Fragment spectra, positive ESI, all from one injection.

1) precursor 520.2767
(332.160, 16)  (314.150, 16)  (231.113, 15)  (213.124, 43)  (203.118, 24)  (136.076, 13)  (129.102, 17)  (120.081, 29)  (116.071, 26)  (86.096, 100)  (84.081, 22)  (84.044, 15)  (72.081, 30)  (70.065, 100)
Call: Fragments with one fitting formula: 136.076 C8H10NO+, 129.102 C6H13N2O+, 120.081 C8H10N+, 116.071 C5H10NO2+, 86.096 C5H12N+, 84.081 C5H10N+, 84.044 C4H6NO+, 72.081 C4H10N+, 70.065 C4H8N+. Ranked ion formulas (unconfirmed): C25H38N5O7+ (100% of fragment height). Retention time: 2.8 min.

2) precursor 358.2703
(245.186, 5) [C12H25N2O3+ loss of C6H11NO]  (227.175, 14) [C12H23N2O2+ loss of C6H13NO2]  (200.184, 6)  (199.181, 48) [C11H23N2O+ loss of C7H13NO3]  (87.100, 6)  (86.097, 100) [C5H12N+]
Call: C18H36N3O4+; most likely C18H35N3O4 as [M+H]+. No structure assigned. Confidence 0.99. Retention time: 2.8 min.
Structure candidates for C18H35N3O4 [M+H]+, most likely first: Leu-leu-leu, CC(C)CC(N)C(=O)NC(CC(C)C)C(=O)NC(CC(C)C)C(=O)O, p=15% | Ile-Ile-Ile, CCC(C)C(N)C(=O)NC(C(=O)NC(C(=O)O)C(C)CC)C(C)CC, p=4% | something else, p=81%

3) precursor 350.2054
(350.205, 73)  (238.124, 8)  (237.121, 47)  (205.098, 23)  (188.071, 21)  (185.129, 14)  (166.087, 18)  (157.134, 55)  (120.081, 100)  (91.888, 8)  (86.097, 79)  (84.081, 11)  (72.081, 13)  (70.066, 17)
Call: Fragments with one fitting formula: 166.087 C9H12NO2+, 157.134 C8H17N2O+, 120.081 C8H10N+, 86.097 C5H12N+, 84.081 C5H10N+, 72.081 C4H10N+, 70.066 C4H8N+. Retention time: 2.8 min.

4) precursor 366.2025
(207.113, 15) [C11H15N2O2+ loss of C7H13NO3]  (201.124, 7) [C9H17N2O3+ loss of C9H11NO2]  (174.132, 6)  (173.129, 100) [C8H17N2O2+ loss of C10H11NO3]  (166.086, 9) [C9H12NO2+]  (128.107, 6) [C7H14NO+]  (120.081, 39) [C8H10N+]  (116.071, 7) [C5H10NO2+]  (91.890, 7)  (87.055, 10) [C3H7N2O+]  (86.097, 44) [C5H12N+]  (72.081, 6) [C4H10N+]  (70.065, 10) [C4H8N+]  (60.045, 6) [C2H6NO+]
Call: Tentatively Ser-Leu-Phe, CC(C)CC(NC(=O)C(N)CO)C(=O)NC(Cc1ccccc1)C(=O)O or a related isomer (C18H27N3O5, [M+H]+). Class: Polypeptides. Confidence 0.53. Retention time: 2.8 min.
Structure candidates for C18H27N3O5 [M+H]+, most likely first: Ser-Leu-Phe, CC(C)CC(NC(=O)C(N)CO)C(=O)NC(Cc1ccccc1)C(=O)O, p=26% | Ser-Ile-Phe, CCC(C)C(NC(=O)C(N)CO)C(=O)NC(Cc1ccccc1)C(=O)O, p=7% | something else, p=67%

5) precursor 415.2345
(272.176, 43) [C16H22N3O+ loss of C6H9NO3]  (260.198, 13) [C12H26N3O3+ loss of C10H5NO]  (255.149, 14) [C16H19N2O+ loss of C6H12N2O3]  (229.064, 17)  (187.087, 12) [C11H11N2O+]  (159.092, 21) [C10H11N2+]  (141.103, 15) [C7H13N2O+]  (132.103, 14) [C6H14NO2+]  (129.102, 100) [C6H13N2O+]  (116.071, 33) [C5H10NO2+]  (86.096, 67) [C5H12N+]  (84.081, 30) [C5H10N+]  (72.081, 15) [C4H10N+]  (70.065, 20) [C4H8N+]
Call: Tentatively CCC(C)C(NC(=O)C(N)Cc1c[nH]c2ccccc12)C(=O)N1CCCC1C(=O)O or a related isomer (C22H30N4O4, [M+H]+). Confidence 0.50. Retention time: 2.8 min.

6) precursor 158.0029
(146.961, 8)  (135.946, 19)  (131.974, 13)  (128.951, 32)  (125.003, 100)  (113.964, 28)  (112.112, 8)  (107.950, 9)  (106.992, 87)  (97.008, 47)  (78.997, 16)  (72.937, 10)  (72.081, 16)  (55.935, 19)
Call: Not annotated. Retention time: 2.8 min.

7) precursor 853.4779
(398.240, 19)  (327.166, 30)  (299.171, 22)  (285.192, 18) [C13H25N4O3+]  (270.145, 21) [C12H20N3O4+]  (214.119, 52) [C9H16N3O3+]  (171.077, 76) [C7H11N2O3+]  (157.097, 30) [C7H13N2O2+]  (143.082, 26) [C6H11N2O2+]  (129.102, 100) [C6H13N2O+]  (86.097, 36) [C5H12N+]  (86.060, 51) [C4H8NO+]  (72.081, 89) [C4H10N+]  (70.065, 94) [C4H8N+]
Call: Best ion formula, uncertain: C38H65N10O12+. This ion alone may not settle the call. Confidence 0.59. Retention time: 2.8 min.

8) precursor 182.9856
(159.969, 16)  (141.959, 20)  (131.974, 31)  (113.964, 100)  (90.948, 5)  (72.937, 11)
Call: Reads as inorganic or metal-containing ion. Confidence 0.80. Retention time: 2.8 min.

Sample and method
Species: Prevotella disiens
Mass spectrometer: Q Exactive
Preparation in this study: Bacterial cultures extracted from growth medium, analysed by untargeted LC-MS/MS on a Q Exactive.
Strain: G000613345 | Prevotella disiens A022
Material: bacterial culture
Treatment: no bile acids (control)
Time: 72 h
Data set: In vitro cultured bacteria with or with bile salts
